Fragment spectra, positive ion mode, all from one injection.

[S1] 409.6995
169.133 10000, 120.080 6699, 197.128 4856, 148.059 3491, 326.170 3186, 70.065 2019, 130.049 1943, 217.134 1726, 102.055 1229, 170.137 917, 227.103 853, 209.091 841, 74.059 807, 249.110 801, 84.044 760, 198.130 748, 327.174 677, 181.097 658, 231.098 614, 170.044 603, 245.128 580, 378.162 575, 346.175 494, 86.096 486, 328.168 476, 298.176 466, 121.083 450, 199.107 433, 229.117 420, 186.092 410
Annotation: Small ions: 130.049 C5H8NO3+, 120.080 C8H10N+, 102.055 C4H8NO2+, 84.044 C4H6NO+, 74.059 C3H8NO+, 70.065 C4H8N+. Commonly read as 120.080 (phenylalanine immonium), 70.065 (proline immonium), though other structures fit. No confident formula. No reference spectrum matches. It comes off at 3.2 min.

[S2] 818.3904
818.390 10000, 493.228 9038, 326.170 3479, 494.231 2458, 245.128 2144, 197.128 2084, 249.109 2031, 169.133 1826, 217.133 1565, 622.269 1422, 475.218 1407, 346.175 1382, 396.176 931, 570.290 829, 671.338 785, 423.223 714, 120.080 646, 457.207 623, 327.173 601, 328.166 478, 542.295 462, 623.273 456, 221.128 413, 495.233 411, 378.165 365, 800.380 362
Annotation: Ion C38H56N7O13+, likely [M+H]+ of C38H55N7O13; structure open. Confidence 0.87. It comes off at 3.2 min.
Candidates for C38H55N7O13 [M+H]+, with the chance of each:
- 19% CC(C)C(NC(=O)C1CCCN1)C(=O)NC(CCC(=O)O)C(=O)N1CCCC1C(=O)NC(Cc1ccccc1)C(=O)NC(C(=O)NC(CCC(=O)O)C(=O)O)C(C)O (in silico)
- 81% none of these
Peak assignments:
- 818.390 precursor
- 800.380 C38H54N7O12+
- 328.166 C18H22N3O3+
- 245.128 C14H17N2O2+
- 221.128 C12H17N2O2+
- 217.133 C13H17N2O+
- 197.128 C10H17N2O2+
- 169.133 C9H17N2O+
- 120.080 C8H10N+

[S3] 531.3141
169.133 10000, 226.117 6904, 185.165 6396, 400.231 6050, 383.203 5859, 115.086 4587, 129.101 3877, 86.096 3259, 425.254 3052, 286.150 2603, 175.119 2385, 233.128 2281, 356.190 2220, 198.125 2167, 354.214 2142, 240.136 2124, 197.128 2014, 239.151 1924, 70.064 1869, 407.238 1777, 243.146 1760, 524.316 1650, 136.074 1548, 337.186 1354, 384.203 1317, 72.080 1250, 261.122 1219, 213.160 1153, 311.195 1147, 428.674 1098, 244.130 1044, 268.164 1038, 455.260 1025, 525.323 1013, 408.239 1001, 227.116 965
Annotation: Small ions: 115.086 C5H11N2O+, 86.096 C5H12N+, 72.080 C4H10N+, 70.064 C4H8N+. Commonly read as 86.096 (leucine or isoleucine immonium), 70.064 (proline immonium), though other structures fit. No confident formula. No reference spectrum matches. It comes off at 3.2 min.

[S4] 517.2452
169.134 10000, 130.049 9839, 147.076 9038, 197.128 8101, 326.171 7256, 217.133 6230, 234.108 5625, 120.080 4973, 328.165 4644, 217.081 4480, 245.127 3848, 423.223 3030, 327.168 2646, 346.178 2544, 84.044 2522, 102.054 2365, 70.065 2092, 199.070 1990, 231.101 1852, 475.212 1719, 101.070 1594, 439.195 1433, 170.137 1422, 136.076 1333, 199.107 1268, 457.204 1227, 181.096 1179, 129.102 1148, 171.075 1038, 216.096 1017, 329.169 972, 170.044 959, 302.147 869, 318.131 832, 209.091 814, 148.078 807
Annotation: Precursor loses C6H6 to 439.195. Small ions: 169.134 C9H17N2O+, 147.076 C5H11N2O3+, 136.076 C8H10NO+, 130.049 C5H8NO3+, 129.102 C6H13N2O+, 120.080 C8H10N+, 102.054 C4H8NO2+, 101.070 C4H9N2O+, 84.044 C4H6NO+, 70.065 C4H8N+. Commonly read as 120.080 (phenylalanine immonium), 84.044 (glutamate or glutamine fragment), 70.065 (proline immonium), though other structures fit. No confident formula. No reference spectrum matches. It comes off at 3.1 min.

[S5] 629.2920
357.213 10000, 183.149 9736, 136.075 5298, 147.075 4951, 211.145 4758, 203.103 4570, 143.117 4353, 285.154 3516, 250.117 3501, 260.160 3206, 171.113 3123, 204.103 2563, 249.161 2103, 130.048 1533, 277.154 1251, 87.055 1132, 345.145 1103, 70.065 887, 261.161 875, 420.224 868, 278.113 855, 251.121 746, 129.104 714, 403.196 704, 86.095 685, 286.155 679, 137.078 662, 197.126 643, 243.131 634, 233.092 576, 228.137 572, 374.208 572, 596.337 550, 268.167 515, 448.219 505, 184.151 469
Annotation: Ion C30H41N6O9+, likely [M+H]+ of C30H40N6O9; structure open. A better scan would help confirm this. Confidence 0.87. It comes off at 3.1 min.
Candidates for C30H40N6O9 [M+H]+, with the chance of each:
- 10% CC(C)CC(NC(=O)CN)C(=O)NC(CC(N)=O)C(=O)NC(Cc1ccc(O)cc1)C(=O)NC(Cc1ccc(O)cc1)C(=O)O (in silico)
- 90% none of these
Peak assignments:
- 448.219 C21H30N5O6+
- 278.113 C13H16N3O4+
- 277.154 C15H21N2O3+
- 260.160 C11H22N3O4+
- 250.117 C12H16N3O3+
- 243.131 C6H19N4O6+
- 233.092 C12H13N2O3+
- 228.137 C15H18NO+
- 211.145 C11H19N2O2+
- 183.149 C10H19N2O+
- 171.113 C8H15N2O2+
- 143.117 C7H15N2O+
- 136.075 C8H10NO+
- 87.055 C3H7N2O+
- 70.065 C4H8N+

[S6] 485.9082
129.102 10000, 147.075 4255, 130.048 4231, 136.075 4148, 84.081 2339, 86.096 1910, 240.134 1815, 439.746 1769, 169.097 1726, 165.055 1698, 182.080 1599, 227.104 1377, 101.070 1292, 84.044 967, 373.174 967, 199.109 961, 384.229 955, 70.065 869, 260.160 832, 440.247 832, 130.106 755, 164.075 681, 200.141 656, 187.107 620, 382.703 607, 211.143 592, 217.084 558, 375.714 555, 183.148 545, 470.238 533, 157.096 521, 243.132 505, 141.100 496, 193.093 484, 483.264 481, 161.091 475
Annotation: Small ions: 147.075 C5H11N2O3+, 86.096 C5H12N+, 84.081 C5H10N+, 84.044 C4H6NO+, 70.065 C4H8N+. Commonly read as 86.096 (leucine or isoleucine immonium), 84.081 (lysine or pipecolate immonium), though other structures fit. No confident formula. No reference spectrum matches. It comes off at 3.1 min.

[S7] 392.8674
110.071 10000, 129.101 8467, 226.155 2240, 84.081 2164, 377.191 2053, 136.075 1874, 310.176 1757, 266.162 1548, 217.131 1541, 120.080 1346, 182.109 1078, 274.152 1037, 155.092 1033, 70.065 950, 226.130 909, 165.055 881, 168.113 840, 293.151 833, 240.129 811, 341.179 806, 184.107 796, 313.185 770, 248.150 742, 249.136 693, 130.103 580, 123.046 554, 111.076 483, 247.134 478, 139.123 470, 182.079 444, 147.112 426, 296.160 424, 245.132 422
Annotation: Small ions: 155.092 C6H11N4O+, 120.080 C8H10N+, 84.081 C5H10N+, 70.065 C4H8N+. Commonly read as 84.081 (lysine or pipecolate immonium), though other structures fit. No confident formula. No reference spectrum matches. It comes off at 3.1 min.

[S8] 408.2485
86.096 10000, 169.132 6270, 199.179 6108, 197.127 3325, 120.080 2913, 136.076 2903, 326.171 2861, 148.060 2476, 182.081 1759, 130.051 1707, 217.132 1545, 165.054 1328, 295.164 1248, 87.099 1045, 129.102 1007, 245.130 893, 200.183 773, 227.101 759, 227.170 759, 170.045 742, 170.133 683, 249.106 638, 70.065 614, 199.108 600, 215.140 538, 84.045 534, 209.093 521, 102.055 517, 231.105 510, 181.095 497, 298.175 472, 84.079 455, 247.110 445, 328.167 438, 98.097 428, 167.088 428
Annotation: Ion C21H34N3O5+, likely [M+H]+ of C21H33N3O5; structure open. A better scan would help confirm this. Confidence 0.70. It comes off at 3.2 min.
Candidates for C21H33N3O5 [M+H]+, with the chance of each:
- 9% Ile-Ile-Tyr, CCC(C)C(N)C(=O)NC(C(=O)NC(Cc1ccc(O)cc1)C(=O)O)C(C)CC
- 5% Ile-Leu-Tyr, CCC(C)C(N)C(=O)NC(CC(C)C)C(=O)NC(Cc1ccc(O)cc1)C(=O)O
- 4% Leu-Leu-Tyr, CC(C)CC(N)C(=O)NC(CC(C)C)C(=O)NC(Cc1ccc(O)cc1)C(=O)O
- 4% Leu-Ile-Tyr, CCC(C)C(NC(=O)C(N)CC(C)C)C(=O)NC(Cc1ccc(O)cc1)C(=O)O
- 78% none of these
Peak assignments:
- 326.171 C15H24N3O5+
- 298.175 C14H24N3O4+
- 295.164 C15H23N2O4+
- 247.110 C18H15O+
- 217.132 C13H17N2O+
- 215.140 C10H19N2O3+
- 209.093 C10H13N2O3+
- 199.179 C11H23N2O+
- 199.108 C9H15N2O3+
- 197.127 C10H17N2O2+
- 182.081 C9H12NO3+
- 170.045 C7H8NO4+
- 165.054 C9H9O3+
- 148.060 C5H10NO4+
- 136.076 C8H10NO+
- 129.102 C6H13N2O+
- 120.080 C8H10N+
- 102.055 C4H8NO2+
- 98.097 C6H12N+
- 86.096 C5H12N+
- 84.045 C4H6NO+
- 70.065 C4H8N+

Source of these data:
Organism or sample type: Mus musculus
Acquired on: impact
Method: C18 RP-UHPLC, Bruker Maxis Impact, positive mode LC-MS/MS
